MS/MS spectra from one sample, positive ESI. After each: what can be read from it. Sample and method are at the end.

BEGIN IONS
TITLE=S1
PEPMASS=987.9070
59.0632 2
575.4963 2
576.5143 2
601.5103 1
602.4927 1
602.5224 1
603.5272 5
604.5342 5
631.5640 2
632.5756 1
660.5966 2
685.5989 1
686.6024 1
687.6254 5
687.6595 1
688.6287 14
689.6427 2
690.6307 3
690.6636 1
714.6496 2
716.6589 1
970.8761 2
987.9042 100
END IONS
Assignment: Tentative composition C62H119N2O6+. Another ion of the same compound would help confirm this. Retention 11.3 min.

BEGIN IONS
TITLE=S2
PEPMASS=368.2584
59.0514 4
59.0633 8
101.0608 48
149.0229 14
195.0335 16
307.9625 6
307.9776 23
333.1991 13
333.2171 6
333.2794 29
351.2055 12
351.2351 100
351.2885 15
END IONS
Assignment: Losses from the precursor: NH3 to 351.2351. Small ions: 101.0608 C5H9O2+. Candidate ion formulas, none certain: C21H38NO2S+ (36% of fragment height). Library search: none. Retention 13.8 min.

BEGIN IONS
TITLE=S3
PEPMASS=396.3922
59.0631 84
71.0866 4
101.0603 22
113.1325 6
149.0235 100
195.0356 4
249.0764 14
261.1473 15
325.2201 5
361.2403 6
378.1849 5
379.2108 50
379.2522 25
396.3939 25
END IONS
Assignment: Small ions: 113.1325 C8H17+, 101.0603 C5H9O2+. Formula: undetermined. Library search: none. Retention 13.8 min.

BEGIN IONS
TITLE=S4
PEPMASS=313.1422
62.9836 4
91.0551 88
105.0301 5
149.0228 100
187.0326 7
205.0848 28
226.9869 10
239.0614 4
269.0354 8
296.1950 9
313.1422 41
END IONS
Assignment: [M+H]+ of C19H20O4; probably Benzyl butyl phthalate, CCCCOC(=O)c1ccccc1C(=O)OCc1ccccc1 or a near isomer. Retention 17.3 min.
Ranked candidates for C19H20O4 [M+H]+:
Benzyl butyl phthalate, CCCCOC(=O)c1ccccc1C(=O)OCc1ccccc1 0.44
something else 0.56

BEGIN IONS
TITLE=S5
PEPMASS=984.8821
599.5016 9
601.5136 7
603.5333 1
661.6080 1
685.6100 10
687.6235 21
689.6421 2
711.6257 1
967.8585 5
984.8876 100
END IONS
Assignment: Losses from the precursor: NH3 to 967.8585. The ion is C63H118NO6+. Retention 11.2 min.

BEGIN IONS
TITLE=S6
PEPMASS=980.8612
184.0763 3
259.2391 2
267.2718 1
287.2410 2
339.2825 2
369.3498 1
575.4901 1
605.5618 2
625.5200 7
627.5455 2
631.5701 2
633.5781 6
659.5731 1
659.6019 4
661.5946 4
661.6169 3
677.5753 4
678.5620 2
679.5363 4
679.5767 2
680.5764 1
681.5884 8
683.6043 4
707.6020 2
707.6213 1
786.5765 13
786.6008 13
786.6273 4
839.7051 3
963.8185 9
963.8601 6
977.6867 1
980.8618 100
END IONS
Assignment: Tentative composition C63H114NO6+. Retention 10.9 min.

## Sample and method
Run type: pooled QC
Method: positive mode
Study: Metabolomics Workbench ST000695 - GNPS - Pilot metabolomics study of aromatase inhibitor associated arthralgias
